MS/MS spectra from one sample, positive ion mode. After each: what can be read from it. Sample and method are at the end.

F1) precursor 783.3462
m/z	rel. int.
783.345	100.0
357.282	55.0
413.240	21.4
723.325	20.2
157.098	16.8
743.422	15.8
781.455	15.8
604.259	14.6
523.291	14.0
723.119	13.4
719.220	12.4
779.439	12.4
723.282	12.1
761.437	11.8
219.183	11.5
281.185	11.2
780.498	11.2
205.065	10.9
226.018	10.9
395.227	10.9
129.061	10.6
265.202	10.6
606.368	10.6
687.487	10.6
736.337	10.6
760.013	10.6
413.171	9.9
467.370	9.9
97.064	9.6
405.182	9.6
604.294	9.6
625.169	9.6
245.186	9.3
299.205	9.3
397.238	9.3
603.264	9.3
Tentative composition C36H56NaO17+. This scan alone may not settle the call. Retention 322 s.

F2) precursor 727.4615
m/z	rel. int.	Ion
415.282	100.0
416.286	16.6
433.292	15.5
725.339	10.1
413.272	7.7
89.059	6.9
269.216	5.8
724.416	5.7
357.281	5.1	C24H37O2+
418.292	4.2
664.289	4.1
Tentative composition C41H69NaO7P+. This ion alone may not settle the call. Retention 323 s.

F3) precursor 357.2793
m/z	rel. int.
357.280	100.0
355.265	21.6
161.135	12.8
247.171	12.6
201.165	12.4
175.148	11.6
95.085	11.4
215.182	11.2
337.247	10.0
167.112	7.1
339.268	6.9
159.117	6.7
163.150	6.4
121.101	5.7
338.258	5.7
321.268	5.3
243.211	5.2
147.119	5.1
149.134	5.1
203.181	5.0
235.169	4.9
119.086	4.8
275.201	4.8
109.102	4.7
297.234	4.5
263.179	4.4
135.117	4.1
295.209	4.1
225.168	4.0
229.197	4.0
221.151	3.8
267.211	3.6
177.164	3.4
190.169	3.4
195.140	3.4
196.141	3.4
The ion is C24H37O2+. Possibly formed in the source. Retention 324 s.

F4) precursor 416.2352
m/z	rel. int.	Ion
175.148	100.0	C13H19+
416.234	65.1	C23H34N3O2S+ precursor
119.085	17.0	C9H11+
176.152	16.9
133.103	15.8
121.103	7.5
147.116	6.6
109.101	5.8	C8H13+
97.066	4.6	C6H9O+
374.184	4.6
144.115	4.4
413.976	4.2
183.088	4.1
Ion C23H34N3O2S+, likely [M+H]+ of C23H33N3O2S; structure open. This scan alone may not settle the call. Retention 326 s.
Candidates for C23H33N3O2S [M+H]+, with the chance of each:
11% Cc1cc(C(C)(C)C)cc(C)c1CN1CCN(c2ccc(S(N)(=O)=O)cc2)CC1
89% other

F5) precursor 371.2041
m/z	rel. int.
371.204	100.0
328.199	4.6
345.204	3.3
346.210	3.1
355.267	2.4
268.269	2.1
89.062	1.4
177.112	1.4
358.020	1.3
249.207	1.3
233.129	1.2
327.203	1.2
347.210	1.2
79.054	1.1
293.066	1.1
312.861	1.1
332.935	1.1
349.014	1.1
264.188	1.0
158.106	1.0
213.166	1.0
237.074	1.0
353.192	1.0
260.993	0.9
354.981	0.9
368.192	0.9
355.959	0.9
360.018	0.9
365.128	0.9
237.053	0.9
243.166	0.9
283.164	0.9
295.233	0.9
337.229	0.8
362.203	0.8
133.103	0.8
Neutral losses: H2O to 353.192, HNCO to 328.199. Small ions: 79.054 C6H7+. Retention 327 s.

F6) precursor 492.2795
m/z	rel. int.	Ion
175.149	100.0	C13H19+
415.230	34.4
444.153	13.1
119.085	12.4	C9H11+
435.238	10.1
176.156	9.7
149.133	9.0	C11H17+
95.085	8.8	C7H11+
193.158	8.3	C13H21O+
295.188	8.3
421.131	8.0
355.211	7.7	C19H31O6+
184.073	7.1
419.180	6.8
420.181	6.8
81.069	6.7	C6H9+
293.211	6.7	C18H29O3+
147.119	6.1
233.188	6.1
159.117	6.0	C12H15+
448.148	5.8
423.147	5.5
99.046	5.3
469.155	5.3
416.232	4.8
490.234	4.8
437.221	4.7
415.185	4.6
410.154	4.3
173.133	4.2	C13H17+
313.227	4.2
177.168	4.1
207.133	4.1
272.964	4.1
437.186	4.1
Ion C23H42NO10+, likely [M+NH4]+ of C23H38O10; structure open. This scan alone may not settle the call. Retention 327 s.

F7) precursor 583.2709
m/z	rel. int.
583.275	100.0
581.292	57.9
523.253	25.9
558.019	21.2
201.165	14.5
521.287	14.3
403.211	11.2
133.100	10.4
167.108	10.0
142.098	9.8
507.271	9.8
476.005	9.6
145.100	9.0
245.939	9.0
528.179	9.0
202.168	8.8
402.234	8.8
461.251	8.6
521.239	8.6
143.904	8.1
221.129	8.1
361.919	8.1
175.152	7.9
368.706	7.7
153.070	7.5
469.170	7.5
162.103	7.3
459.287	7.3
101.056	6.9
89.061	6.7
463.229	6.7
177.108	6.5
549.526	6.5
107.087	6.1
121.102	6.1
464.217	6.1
Tentative composition C27H44NaO12+. This scan alone may not settle the call. Retention 328 s.

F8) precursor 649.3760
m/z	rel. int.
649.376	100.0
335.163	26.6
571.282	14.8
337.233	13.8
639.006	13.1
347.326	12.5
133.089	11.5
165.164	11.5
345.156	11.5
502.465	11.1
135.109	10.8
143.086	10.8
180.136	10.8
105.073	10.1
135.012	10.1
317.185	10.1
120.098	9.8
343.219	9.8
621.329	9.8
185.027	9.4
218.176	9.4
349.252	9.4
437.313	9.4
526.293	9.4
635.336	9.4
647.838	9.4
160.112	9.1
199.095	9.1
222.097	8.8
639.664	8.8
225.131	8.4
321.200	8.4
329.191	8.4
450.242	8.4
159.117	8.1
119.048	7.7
Tentative composition C30H58NaO13+. This scan alone may not settle the call. Retention 329 s.

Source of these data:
Sample origin: Homo sapiens
Acquired on: maXis
Study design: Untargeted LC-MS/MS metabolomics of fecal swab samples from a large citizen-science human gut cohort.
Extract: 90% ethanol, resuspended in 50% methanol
Material: feces
Clinical group: unhealthy (not otherwise specified)
Data set: AmericanGut3K dataset
Keywords: Fecal
